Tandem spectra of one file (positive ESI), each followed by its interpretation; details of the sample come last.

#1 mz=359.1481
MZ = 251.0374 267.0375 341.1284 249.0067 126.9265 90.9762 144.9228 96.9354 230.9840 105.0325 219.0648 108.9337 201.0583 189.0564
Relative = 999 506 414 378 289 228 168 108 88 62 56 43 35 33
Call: Ion formula probably C20H23O6+. This scan alone may not settle the call. Much of the strong signal is not assigned to this ion. Retention time: 353 s.

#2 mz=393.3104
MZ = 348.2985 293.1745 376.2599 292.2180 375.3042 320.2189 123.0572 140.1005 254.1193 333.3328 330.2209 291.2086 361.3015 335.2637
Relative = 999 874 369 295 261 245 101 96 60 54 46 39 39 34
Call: Ion formula probably C23H41N2O3+. This scan alone may not settle the call. Much of the strong signal is not assigned to this ion. Retention time: 368 s.

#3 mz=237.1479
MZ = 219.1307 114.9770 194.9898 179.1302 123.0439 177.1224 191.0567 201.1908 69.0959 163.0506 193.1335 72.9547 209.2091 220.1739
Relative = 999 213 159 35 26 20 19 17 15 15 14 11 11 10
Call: Ion formula C14H21O3+; adduct and structure open. This scan alone may not settle the call. Much of the strong signal is not assigned to this ion. Retention time: 370 s.

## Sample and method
Organism: Homo sapiens
Mass spectrometer: LTQ Orbitrap Velos
Preparation in this study: MPLEx chloroform/methanol extraction; lipid (organic) phase dried and analysed by LC-MS/MS in positive mode on an LTQ Orbitrap Velos.
Material: Calu-3 2B4 cells
Method: lipidomics, positive mode
Time: 0 hours
Treatment: icMERS-CoV infection
Project: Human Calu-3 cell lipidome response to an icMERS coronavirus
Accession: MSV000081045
